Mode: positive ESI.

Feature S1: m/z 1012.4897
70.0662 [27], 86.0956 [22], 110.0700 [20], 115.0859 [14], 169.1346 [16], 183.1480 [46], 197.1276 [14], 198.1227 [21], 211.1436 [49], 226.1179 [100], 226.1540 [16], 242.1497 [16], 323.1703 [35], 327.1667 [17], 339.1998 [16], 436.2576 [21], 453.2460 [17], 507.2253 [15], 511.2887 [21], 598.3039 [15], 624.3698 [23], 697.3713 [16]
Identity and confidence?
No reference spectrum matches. No formula scored well. Low-mass fragments fit 115.0859 C5H11N2O+, 86.0956 C5H12N+. Retention 5.1 min.

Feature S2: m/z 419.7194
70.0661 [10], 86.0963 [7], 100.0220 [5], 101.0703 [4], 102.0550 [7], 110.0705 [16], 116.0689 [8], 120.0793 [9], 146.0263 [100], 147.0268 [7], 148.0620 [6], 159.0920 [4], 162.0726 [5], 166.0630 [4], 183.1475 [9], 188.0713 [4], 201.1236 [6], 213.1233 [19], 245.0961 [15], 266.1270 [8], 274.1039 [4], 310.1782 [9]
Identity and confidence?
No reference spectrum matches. No formula scored well. Low-mass fragments fit 110.0705 C5H8N3+, 102.0550 C4H8NO2+, 86.0963 C5H12N+. Retention 2.3 min.

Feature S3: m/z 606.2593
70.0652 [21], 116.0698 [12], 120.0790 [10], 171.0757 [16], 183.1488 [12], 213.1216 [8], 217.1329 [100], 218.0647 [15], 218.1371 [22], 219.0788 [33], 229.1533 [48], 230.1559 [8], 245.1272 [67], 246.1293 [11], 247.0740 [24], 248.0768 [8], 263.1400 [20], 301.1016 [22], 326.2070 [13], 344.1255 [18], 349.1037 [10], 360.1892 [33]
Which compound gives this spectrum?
Ion C28H40N5O8S+, likely [M+H]+ of C28H39N5O8S; structure open. Retention 3.6 min.
Ranked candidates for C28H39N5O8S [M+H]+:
  19% CSCCC(NC(=O)C(N)CC(=O)O)C(=O)N1CCCC1C(=O)NC(Cc1ccccc1)C(=O)N1CCCC1C(=O)O (in silico)
  3% CSCCC(N)C(=O)NC(CC(=O)O)C(=O)N1CCCC1C(=O)NC(Cc1ccccc1)C(=O)N1CCCC1C(=O)O (in silico)
  78% not listed
Peak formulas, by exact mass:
  344.1255: C14H22N3O5S+
  326.2070: C16H28N3O4+
  245.1272: C14H17N2O2+
  229.1533: C11H21N2O3+
  218.0647: C8H12NO6+
  217.1329: C13H17N2O+
  183.1488: C10H19N2O+
  171.0757: C7H11N2O3+
  116.0698: C5H10NO2+
  70.0652: C4H8N+

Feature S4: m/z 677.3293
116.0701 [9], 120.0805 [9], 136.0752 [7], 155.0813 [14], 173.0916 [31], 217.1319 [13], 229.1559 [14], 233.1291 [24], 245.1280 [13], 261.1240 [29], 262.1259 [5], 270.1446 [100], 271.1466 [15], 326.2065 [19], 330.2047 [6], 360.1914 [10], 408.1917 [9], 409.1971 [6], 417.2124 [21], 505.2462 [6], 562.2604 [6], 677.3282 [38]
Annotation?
[M+H]+ of C35H44N6O8; probably NC(Cc1ccc(O)cc1)C(=O)N1CCCC1C(=O)NC(Cc1ccccc1)C(=O)N1CCCC1C(=O)NCC(=O)N1CCCC1C(=O)O or a near isomer. Retention 3.5 min.
Ranked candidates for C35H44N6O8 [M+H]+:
  70% NC(Cc1ccc(O)cc1)C(=O)N1CCCC1C(=O)NC(Cc1ccccc1)C(=O)N1CCCC1C(=O)NCC(=O)N1CCCC1C(=O)O
  30% not listed
Peak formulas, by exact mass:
  677.3282: C35H45N6O8+ precursor
  505.2462: C33H33N2O3+
  417.2124: C21H29N4O5+
  408.1917: C23H26N3O4+
  360.1914: C19H26N3O4+
  330.2047: C20H28NO3+
  326.2065: C16H28N3O4+
  270.1446: C12H20N3O4+
  261.1240: C14H17N2O3+
  245.1280: C14H17N2O2+
  233.1291: C13H17N2O2+
  229.1559: C14H19N3+•
  173.0916: C7H13N2O3+
  155.0813: C7H11N2O2+
  136.0752: C8H10NO+
  120.0805: C8H10N+
  116.0701: C5H10NO2+

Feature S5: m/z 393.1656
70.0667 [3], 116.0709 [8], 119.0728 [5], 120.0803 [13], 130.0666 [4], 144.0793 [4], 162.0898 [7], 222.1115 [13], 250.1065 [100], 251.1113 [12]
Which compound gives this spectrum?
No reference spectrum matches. No formula scored well. Low-mass fragments fit 120.0803 C8H10N+, 116.0709 C5H10NO2+. Retention 3.4 min.

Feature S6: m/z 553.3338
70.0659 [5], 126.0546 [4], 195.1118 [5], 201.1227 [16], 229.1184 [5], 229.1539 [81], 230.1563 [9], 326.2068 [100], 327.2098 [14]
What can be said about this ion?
[M+H]+ of C26H44N6O7; a weak lead is CCC(C)C(NC(=O)C(N)CC(N)=O)C(=O)N1CCCC1C(=O)N1CCCC1C(=O)NC(CC(C)C)C(=O)O or something close to it. Class: Polypeptides. Retention 3.4 min.
Ranked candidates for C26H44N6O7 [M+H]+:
  30% CCC(C)C(NC(=O)C(N)CC(N)=O)C(=O)N1CCCC1C(=O)N1CCCC1C(=O)NC(CC(C)C)C(=O)O
  10% CCC(C)C(NC(=O)C1CCCN1C(=O)C1CCCN1C(=O)C(NC(=O)C(N)CC(N)=O)C(C)CC)C(=O)O (in silico)
  60% not listed
Peak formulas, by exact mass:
  326.2068: C16H28N3O4+
  229.1539: C11H21N2O3+
  201.1227: C9H17N2O3+
  195.1118: C10H15N2O2+
  70.0659: C4H8N+

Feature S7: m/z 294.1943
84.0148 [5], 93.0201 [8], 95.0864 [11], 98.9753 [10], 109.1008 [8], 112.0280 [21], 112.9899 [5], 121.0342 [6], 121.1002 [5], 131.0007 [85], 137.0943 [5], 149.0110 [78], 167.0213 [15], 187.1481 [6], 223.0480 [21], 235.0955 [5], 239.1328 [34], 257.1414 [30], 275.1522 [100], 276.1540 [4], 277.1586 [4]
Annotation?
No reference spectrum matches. No formula scored well. Low-mass fragments fit 121.1002 C9H13+, 109.1008 C8H13+. Retention 6.4 min.

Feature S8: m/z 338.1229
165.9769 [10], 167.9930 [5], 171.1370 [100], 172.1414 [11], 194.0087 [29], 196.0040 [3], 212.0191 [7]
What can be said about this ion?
Ion C17H24NO2S2+, likely [M+H]+ of C17H23NO2S2; structure open. Retention 8.0 min.
Ranked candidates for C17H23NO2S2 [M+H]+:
  23% CCCCCCCC(=O)OCCSc1nc2ccccc2s1 (in silico)
  77% not listed
Peak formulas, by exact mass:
  212.0191: C9H10NOS2+
  194.0087: C9H8NS2+
  171.1370: C10H19O2+
  167.9930: C7H6NS2+
  165.9769: C7H4NS2+

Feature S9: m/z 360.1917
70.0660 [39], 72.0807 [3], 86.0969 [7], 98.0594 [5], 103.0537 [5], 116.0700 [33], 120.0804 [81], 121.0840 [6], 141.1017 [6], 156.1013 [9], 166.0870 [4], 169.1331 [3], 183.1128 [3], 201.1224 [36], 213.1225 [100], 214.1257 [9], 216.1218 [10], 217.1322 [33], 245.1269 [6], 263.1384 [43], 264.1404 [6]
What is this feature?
[M+H]+ of C19H25N3O4; probably Phe-Pro-Pro, NC(Cc1ccccc1)C(=O)N1CCCC1C(=O)N1CCCC1C(=O)O or a near isomer. Retention 3.0 min.
Ranked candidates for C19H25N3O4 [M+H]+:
  77% Phe-Pro-Pro, NC(Cc1ccccc1)C(=O)N1CCCC1C(=O)N1CCCC1C(=O)O
  23% not listed
Peak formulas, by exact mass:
  263.1384: C14H19N2O3+ (loss of C5H7NO)
  245.1269: C14H17N2O2+
  217.1322: C13H17N2O+
  216.1218: C10H18NO4+
  213.1225: C10H17N2O3+
  201.1224: C9H17N2O3+
  156.1013: C8H14NO2+
  141.1017: C7H13N2O+
  120.0804: C8H10N+
  116.0700: C5H10NO2+
  103.0537: C8H7+
  98.0594: C5H8NO+
  86.0969: C5H12N+

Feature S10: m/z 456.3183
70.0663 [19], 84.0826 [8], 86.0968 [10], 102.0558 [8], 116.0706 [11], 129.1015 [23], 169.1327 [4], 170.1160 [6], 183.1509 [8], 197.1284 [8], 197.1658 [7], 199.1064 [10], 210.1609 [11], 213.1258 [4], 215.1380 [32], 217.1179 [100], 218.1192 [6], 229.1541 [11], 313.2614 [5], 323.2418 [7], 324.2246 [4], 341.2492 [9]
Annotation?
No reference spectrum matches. No formula scored well. Low-mass fragments fit 116.0706 C5H10NO2+, 86.0968 C5H12N+. Retention 2.0 min.

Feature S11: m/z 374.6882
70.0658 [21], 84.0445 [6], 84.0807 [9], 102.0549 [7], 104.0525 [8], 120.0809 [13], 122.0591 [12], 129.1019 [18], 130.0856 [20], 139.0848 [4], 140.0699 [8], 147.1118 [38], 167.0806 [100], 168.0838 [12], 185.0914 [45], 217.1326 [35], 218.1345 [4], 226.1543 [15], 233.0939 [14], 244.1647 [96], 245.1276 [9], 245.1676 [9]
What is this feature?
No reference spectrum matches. No formula scored well. Low-mass fragments fit 147.1118 C6H15N2O2+, 120.0809 C8H10N+, 102.0549 C4H8NO2+, 84.0807 C5H10N+, 84.0445 C4H6NO+, 70.0658 C4H8N+. Retention 3.0 min.

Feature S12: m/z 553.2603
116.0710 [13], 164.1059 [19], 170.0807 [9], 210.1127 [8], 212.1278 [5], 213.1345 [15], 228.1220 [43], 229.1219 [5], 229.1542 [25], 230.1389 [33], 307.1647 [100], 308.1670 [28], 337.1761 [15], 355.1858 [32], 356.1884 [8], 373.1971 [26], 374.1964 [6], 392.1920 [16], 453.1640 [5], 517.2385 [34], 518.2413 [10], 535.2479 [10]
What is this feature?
Ion formula probably C23H41N2O13+. Retention 1.9 min.
Peak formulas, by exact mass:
  535.2479: C23H39N2O12+ (loss of H2O)
  517.2385: C23H37N2O11+ (loss of 2 H2O)
  392.1920: C17H30NO9+
  374.1964: C21H28NO5+
  373.1971: C17H29N2O7+
  355.1858: C17H27N2O6+
  230.1389: C11H20NO4+
  229.1542: C11H21N2O3+
  229.1219: C15H17O2+
  228.1220: C11H18NO4+
  212.1278: C11H18NO3+
  210.1127: C11H16NO3+
  170.0807: C8H12NO3+
  164.1059: C10H14NO+
  116.0710: C5H10NO2+

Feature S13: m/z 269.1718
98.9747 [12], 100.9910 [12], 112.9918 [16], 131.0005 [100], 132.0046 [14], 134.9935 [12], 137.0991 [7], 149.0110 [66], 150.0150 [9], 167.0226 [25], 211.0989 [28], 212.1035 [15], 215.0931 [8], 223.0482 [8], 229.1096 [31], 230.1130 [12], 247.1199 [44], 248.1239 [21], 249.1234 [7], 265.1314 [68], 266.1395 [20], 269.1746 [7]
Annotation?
Composition C13H26NaO4+; not identified further. Another ion of the same compound would help confirm this. Some main peaks are unassigned, so the spectrum may be mixed. Retention 5.6 min.

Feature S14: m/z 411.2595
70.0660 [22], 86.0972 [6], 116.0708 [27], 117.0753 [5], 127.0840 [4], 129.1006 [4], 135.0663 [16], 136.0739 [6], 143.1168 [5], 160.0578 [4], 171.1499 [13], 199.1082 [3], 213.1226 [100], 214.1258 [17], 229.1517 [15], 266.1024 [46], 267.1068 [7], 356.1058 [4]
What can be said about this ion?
[M+H]+ of C20H34N4O5; a weak lead is CC(C)C(N)C(=O)NC(C(=O)N1CCCC1C(=O)N1CCCC1C(=O)O)C(C)C or something close to it. Retention 2.1 min.
Ranked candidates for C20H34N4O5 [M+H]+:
  60% CC(C)C(N)C(=O)NC(C(=O)N1CCCC1C(=O)N1CCCC1C(=O)O)C(C)C
  40% not listed
Peak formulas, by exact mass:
  266.1024: C13H16NO5+
  213.1226: C10H17N2O3+
  143.1168: C7H15N2O+
  135.0663: C6H7N4+
  116.0708: C5H10NO2+

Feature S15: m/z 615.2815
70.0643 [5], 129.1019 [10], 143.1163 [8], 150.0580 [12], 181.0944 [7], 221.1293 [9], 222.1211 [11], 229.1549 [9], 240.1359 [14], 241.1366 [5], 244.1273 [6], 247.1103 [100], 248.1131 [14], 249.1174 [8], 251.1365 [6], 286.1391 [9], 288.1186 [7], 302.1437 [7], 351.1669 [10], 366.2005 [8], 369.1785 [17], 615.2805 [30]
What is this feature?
Ion C26H43N6O9S+, likely [M+H]+ of C26H42N6O9S; structure open. Retention 2.2 min.
Ranked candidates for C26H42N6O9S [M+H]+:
  21% CSCCC(NC(=O)C1CCCN1C(=O)C(CCC(=O)O)NC(=O)C(CCCCN)NC(=O)C1CCC(=O)N1)C(=O)O (in silico)
  79% not listed
Peak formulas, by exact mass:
  615.2805: C26H43N6O9S+ precursor
  366.2005: C18H28N3O5+
  288.1186: C11H18N3O6+
  286.1391: C12H20N3O5+
  240.1359: C8H22N3O3S+
  229.1549: C11H21N2O3+
  150.0580: C5H12NO2S+
  129.1019: C6H13N2O+
  70.0643: C4H8N+

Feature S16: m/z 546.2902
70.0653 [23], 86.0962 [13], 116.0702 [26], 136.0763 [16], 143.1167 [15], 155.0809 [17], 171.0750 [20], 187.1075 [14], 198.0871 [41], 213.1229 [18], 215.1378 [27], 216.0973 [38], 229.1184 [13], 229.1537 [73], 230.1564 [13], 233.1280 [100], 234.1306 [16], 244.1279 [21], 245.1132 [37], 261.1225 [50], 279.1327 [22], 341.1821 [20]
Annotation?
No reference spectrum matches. No formula scored well. Low-mass fragments fit 116.0702 C5H10NO2+, 86.0962 C5H12N+, 70.0653 C4H8N+. Retention 3.0 min.

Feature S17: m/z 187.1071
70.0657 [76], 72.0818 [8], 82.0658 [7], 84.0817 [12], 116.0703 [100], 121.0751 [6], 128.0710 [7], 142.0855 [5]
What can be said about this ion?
[M+H]+ of C8H14N2O3; probably Alanyl-proline, CC(N)C(=O)N1CCCC1C(=O)O or a near isomer. Class: Carboxylic acids and derivatives. Retention 0.3 min.
Ranked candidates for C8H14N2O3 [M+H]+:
  72% Alanyl-proline, CC(N)C(=O)N1CCCC1C(=O)O
  28% not listed
Peak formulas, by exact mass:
  142.0855: C7H12NO2+ (loss of CH3NO)
  128.0710: C6H10NO2+ (loss of C2H5NO)
  121.0751: C7H9N2+ (loss of CH6O3)
  116.0703: C5H10NO2+ (loss of C3H5NO)
  82.0658: C5H8N+
  70.0657: C4H8N+

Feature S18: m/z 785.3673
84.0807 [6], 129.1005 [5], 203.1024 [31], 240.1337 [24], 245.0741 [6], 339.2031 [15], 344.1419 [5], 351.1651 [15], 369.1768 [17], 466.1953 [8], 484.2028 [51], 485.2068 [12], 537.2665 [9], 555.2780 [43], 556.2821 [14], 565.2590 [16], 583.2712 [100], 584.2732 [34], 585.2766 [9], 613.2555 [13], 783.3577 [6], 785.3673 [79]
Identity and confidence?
Ion C33H53N8O14+, likely [M+H]+ of C33H52N8O14; structure open. Retention 2.2 min.
Ranked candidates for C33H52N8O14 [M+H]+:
  17% CC(C)C(NC(=O)C(CC(=O)O)NC(=O)C(CCC(=O)O)NC(=O)C(CCCCN)NC(=O)C1CCC(=O)N1)C(=O)N1CCCC1C(=O)NC(CO)C(=O)O (in silico)
  83% not listed
Peak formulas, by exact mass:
  785.3673: C33H53N8O14+ precursor
  466.1953: C13H32N5O13+
  240.1337: C11H18N3O3+
  84.0807: C5H10N+

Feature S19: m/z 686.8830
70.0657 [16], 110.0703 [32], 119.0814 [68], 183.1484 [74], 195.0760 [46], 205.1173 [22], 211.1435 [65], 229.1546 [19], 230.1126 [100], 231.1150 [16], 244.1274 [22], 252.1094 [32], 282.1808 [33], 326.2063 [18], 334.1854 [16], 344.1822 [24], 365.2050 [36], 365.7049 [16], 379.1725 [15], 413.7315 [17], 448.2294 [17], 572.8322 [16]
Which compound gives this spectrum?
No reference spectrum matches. No formula scored well. Low-mass fragments fit 110.0703 C5H8N3+, 70.0657 C4H8N+. Retention 3.4 min.

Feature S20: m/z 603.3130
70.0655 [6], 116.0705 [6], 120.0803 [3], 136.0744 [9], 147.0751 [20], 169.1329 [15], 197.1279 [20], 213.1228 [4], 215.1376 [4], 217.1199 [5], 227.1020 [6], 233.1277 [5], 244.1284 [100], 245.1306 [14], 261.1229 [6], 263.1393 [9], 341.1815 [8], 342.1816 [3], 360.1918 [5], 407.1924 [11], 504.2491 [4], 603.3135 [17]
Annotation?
[M+H]+ of C29H42N6O8; probably CC(C)C(N)C(=O)N1CCCC1C(=O)NC(Cc1ccc(O)cc1)C(=O)N1CCCC1C(=O)NC(CCC(N)=O)C(=O)O or a near isomer. Class: Polypeptides. Retention 2.6 min.
Ranked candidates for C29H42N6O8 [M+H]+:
  76% CC(C)C(N)C(=O)N1CCCC1C(=O)NC(Cc1ccc(O)cc1)C(=O)N1CCCC1C(=O)NC(CCC(N)=O)C(=O)O
  24% not listed
Peak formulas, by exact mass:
  603.3135: C29H43N6O8+ precursor
  407.1924: C19H27N4O6+
  360.1918: C19H26N3O4+
  341.1815: C15H25N4O5+
  263.1393: C14H19N2O3+
  261.1229: C14H17N2O3+
  244.1284: C10H18N3O4+
  233.1277: C13H17N2O2+
  217.1199: C10H13N6+
  213.1228: C10H17N2O3+
  197.1279: C10H17N2O2+
  169.1329: C9H17N2O+
  147.0751: C5H11N2O3+
  116.0705: C5H10NO2+
  70.0655: C4H8N+

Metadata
Organism or sample type: Homo sapiens
Mass spectrometer: maXis
Run details: clinical group: preterm infant; material: milk feed; method: C18 RP-UHPLC, positive mode, Bruker maXis
Project: CMI - IPH - The Association Between Milk Feedings in the Preterm Population
MassIVE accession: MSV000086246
